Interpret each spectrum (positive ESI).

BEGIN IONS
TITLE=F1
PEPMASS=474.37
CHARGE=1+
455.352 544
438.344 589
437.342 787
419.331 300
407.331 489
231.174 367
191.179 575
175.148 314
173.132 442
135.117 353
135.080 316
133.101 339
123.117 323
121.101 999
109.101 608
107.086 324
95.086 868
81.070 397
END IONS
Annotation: Low-mass fragments fit 173.132 C13H17+, 135.080 C9H11O+, 123.117 C9H15+, 109.101 C8H13+, 107.086 C8H11+, 95.086 C7H11+, 81.070 C6H9+. RT = 6.1 min

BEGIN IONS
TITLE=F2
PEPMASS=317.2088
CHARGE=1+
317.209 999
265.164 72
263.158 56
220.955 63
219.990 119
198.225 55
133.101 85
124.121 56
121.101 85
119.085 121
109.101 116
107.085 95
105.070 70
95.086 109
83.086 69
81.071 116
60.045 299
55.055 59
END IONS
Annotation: Low-mass fragments fit 119.085 C9H11+, 109.101 C8H13+, 107.085 C8H11+, 105.070 C8H9+, 95.086 C7H11+, 83.086 C6H11+, 81.071 C6H9+, 55.055 C4H7+. RT = 6.1 min

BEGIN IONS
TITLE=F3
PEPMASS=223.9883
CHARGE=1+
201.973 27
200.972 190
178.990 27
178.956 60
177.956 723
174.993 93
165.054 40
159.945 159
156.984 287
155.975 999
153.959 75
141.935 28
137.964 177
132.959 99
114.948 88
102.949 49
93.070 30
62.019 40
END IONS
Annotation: Reads as inorganic or metal-containing ion. Confidence 0.80. RT = 6.1 min

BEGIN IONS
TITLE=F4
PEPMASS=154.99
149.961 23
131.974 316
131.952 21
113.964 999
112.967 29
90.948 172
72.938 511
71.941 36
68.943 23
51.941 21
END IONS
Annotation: Reads as inorganic or metal-containing ion. Confidence 0.80. RT = 6.1 min

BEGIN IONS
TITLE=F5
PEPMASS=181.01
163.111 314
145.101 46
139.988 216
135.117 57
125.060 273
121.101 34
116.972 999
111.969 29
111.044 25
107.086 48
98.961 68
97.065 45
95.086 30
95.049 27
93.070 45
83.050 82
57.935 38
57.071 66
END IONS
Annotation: Unassigned. RT = 6.1 min

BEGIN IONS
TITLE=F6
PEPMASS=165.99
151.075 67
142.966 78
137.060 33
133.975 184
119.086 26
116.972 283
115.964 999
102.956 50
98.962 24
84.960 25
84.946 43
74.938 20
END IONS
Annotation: Reads as inorganic or metal-containing ion. Confidence 0.80. RT = 6.1 min

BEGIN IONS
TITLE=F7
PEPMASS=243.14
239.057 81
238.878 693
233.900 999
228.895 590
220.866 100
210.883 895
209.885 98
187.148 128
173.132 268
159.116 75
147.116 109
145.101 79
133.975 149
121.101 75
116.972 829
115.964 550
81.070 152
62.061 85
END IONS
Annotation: Low-mass fragments fit 81.070 C6H9+. RT = 6.1 min

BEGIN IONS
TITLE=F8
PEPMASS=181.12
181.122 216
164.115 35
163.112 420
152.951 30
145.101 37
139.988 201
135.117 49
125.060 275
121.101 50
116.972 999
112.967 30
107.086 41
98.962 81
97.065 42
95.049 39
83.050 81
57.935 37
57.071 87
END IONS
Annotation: Not annotated. RT = 6.2 min

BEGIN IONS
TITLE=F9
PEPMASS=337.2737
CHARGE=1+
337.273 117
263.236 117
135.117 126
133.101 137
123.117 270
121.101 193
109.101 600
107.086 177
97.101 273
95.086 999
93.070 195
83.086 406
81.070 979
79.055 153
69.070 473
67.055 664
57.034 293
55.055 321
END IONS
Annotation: Low-mass fragments fit 123.117 C9H15+, 109.101 C8H13+, 107.086 C8H11+, 97.101 C7H13+, 95.086 C7H11+, 93.070 C7H9+, 83.086 C6H11+, 81.070 C6H9+, 79.055 C6H7+, 69.070 C5H9+, 67.055 C5H7+. RT = 6.2 min

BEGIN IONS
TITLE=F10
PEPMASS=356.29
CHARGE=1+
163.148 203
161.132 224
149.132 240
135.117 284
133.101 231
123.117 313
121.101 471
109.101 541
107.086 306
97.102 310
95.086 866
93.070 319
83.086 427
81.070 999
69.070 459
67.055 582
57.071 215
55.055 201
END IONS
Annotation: Low-mass fragments fit 163.148 C12H19+, 149.132 C11H17+, 123.117 C9H15+, 109.101 C8H13+, 107.086 C8H11+, 97.102 C7H13+, 95.086 C7H11+, 93.070 C7H9+, 83.086 C6H11+, 81.070 C6H9+, 69.070 C5H9+, 67.055 C5H7+. RT = 6.2 min

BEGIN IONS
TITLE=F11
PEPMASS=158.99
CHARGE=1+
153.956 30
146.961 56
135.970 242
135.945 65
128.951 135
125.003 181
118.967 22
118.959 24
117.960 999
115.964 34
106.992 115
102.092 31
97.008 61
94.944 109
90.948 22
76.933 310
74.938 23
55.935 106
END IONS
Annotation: Reads as inorganic or metal-containing ion. Confidence 0.80. RT = 6.2 min

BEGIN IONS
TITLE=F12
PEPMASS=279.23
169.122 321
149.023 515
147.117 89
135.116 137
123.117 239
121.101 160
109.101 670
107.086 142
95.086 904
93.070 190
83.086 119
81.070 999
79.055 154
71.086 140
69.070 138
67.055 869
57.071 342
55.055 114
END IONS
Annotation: Low-mass fragments fit 169.122 C10H17O2+, 147.117 C11H15+, 123.117 C9H15+, 93.070 C7H9+, 83.086 C6H11+, 79.055 C6H7+, 69.070 C5H9+, 67.055 C5H7+. RT = 6.2 min

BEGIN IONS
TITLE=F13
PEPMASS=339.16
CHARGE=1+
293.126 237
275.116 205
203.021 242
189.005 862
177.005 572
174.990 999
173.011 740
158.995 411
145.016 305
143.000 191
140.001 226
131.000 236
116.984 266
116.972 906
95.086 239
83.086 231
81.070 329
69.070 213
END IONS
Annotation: Low-mass fragments fit 95.086 C7H11+, 83.086 C6H11+, 81.070 C6H9+, 69.070 C5H9+. RT = 6.3 min

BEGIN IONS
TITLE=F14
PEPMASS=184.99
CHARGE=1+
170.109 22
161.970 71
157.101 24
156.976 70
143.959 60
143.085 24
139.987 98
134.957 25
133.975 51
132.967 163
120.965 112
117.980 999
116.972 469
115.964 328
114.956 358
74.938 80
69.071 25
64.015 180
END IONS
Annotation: Reads as inorganic or metal-containing ion. Confidence 0.80. RT = 6.3 min

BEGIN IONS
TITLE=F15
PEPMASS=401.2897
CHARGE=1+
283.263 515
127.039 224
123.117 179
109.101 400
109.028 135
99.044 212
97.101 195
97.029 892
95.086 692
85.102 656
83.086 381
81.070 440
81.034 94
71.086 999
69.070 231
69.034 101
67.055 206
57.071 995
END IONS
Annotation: Low-mass fragments fit 127.039 C6H7O3+, 123.117 C9H15+, 109.101 C8H13+, 109.028 C6H5O2+, 99.044 C5H7O2+, 97.101 C7H13+, 97.029 C5H5O2+, 95.086 C7H11+, 85.102 C6H13+, 83.086 C6H11+, 81.070 C6H9+, 81.034 C5H5O+, 71.086 C5H11+, 69.070 C5H9+, 69.034 C4H5O+, 67.055 C5H7+. RT = 6.3 min

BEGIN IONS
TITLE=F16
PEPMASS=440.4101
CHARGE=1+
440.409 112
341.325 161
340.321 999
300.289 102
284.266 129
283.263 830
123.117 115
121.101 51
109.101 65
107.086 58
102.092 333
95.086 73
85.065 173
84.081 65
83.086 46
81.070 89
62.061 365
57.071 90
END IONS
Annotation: Low-mass fragments fit 123.117 C9H15+, 109.101 C8H13+, 107.086 C8H11+, 102.092 C5H12NO+, 95.086 C7H11+, 85.065 C5H9O+, 84.081 C5H10N+, 81.070 C6H9+, 62.061 C2H8NO+. RT = 6.3 min

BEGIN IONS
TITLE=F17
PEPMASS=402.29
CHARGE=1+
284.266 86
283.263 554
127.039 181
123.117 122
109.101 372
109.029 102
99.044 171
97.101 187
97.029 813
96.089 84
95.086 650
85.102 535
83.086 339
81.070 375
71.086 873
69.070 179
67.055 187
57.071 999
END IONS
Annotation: Low-mass fragments fit 127.039 C6H7O3+, 123.117 C9H15+, 109.101 C8H13+, 109.029 C6H5O2+, 99.044 C5H7O2+, 97.101 C7H13+, 97.029 C5H5O2+, 95.086 C7H11+, 85.102 C6H13+, 83.086 C6H11+, 81.070 C6H9+, 71.086 C5H11+, 69.070 C5H9+, 67.055 C5H7+. RT = 6.3 min

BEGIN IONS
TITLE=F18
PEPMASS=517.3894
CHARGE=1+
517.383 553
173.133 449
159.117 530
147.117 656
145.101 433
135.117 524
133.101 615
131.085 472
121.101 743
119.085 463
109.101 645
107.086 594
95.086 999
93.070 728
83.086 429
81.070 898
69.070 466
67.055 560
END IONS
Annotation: Low-mass fragments fit 173.133 C13H17+, 159.117 C12H15+, 147.117 C11H15+, 145.101 C11H13+, 131.085 C10H11+, 119.085 C9H11+, 109.101 C8H13+, 107.086 C8H11+, 95.086 C7H11+, 93.070 C7H9+, 83.086 C6H11+, 81.070 C6H9+, 69.070 C5H9+, 67.055 C5H7+. RT = 6.3 min

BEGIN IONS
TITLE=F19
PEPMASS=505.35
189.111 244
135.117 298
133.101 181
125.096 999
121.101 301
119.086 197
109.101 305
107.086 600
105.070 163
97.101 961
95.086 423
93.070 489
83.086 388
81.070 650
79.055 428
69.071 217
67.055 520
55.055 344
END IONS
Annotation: Low-mass fragments fit 125.096 C8H13O+, 119.086 C9H11+, 109.101 C8H13+, 107.086 C8H11+, 105.070 C8H9+, 97.101 C7H13+, 95.086 C7H11+, 93.070 C7H9+, 83.086 C6H11+, 81.070 C6H9+, 79.055 C6H7+, 69.071 C5H9+, 67.055 C5H7+. RT = 6.3 min

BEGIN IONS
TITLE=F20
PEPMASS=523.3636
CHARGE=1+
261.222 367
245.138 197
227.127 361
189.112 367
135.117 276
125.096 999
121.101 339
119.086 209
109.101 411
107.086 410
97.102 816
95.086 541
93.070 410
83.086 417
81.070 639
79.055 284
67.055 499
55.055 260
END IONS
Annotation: Low-mass fragments fit 125.096 C8H13O+, 119.086 C9H11+, 109.101 C8H13+, 107.086 C8H11+, 97.102 C7H13+, 95.086 C7H11+, 93.070 C7H9+, 83.086 C6H11+, 81.070 C6H9+, 79.055 C6H7+, 67.055 C5H7+, 55.055 C4H7+. RT = 6.3 min

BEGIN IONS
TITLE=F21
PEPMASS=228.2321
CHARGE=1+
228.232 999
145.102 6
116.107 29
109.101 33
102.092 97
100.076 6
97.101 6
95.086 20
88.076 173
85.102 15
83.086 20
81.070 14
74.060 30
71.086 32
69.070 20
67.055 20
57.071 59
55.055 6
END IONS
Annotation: Low-mass fragments fit 116.107 C6H14NO+, 102.092 C5H12NO+, 88.076 C4H10NO+, 85.102 C6H13+, 83.086 C6H11+, 74.060 C3H8NO+, 71.086 C5H11+, 69.070 C5H9+. RT = 6.3 min

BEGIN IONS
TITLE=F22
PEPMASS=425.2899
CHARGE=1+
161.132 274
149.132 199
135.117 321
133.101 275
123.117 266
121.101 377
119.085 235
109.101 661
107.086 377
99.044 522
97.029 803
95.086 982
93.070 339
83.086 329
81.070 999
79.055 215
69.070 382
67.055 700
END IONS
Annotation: Low-mass fragments fit 149.132 C11H17+, 123.117 C9H15+, 119.085 C9H11+, 109.101 C8H13+, 107.086 C8H11+, 99.044 C5H7O2+, 97.029 C5H5O2+, 95.086 C7H11+, 93.070 C7H9+, 83.086 C6H11+, 81.070 C6H9+, 79.055 C6H7+, 69.070 C5H9+, 67.055 C5H7+. RT = 6.3 min

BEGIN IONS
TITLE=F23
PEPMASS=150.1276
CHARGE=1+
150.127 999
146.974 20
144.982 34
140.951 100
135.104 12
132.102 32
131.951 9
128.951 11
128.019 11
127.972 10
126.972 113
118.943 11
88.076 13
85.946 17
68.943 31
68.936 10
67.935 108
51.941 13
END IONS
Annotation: Unassigned. RT = 6.4 min

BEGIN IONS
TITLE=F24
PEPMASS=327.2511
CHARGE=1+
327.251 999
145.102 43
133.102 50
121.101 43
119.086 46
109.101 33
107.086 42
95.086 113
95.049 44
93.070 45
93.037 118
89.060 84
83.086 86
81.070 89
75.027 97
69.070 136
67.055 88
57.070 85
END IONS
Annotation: Tentative composition C22H32NO+. What was isolated is the M+1 isotope of that ion. Confidence 0.54. RT = 6.4 min

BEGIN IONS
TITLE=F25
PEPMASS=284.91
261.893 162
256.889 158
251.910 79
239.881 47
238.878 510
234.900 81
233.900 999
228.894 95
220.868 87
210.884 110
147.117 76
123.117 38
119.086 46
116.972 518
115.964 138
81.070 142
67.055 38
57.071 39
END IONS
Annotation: Reads as inorganic or metal-containing ion. Confidence 0.80. RT = 6.4 min

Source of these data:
Organism: Euphorbiaceae
MS platform: Q-Exactive Plus
Preparation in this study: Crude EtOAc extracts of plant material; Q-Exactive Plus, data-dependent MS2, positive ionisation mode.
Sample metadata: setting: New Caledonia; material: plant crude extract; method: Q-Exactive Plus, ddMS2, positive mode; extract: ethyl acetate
Dataset: New Caledonian Euphorbiaceae part1
Keywords: euphorbiaceae, new-caledonia
Accession: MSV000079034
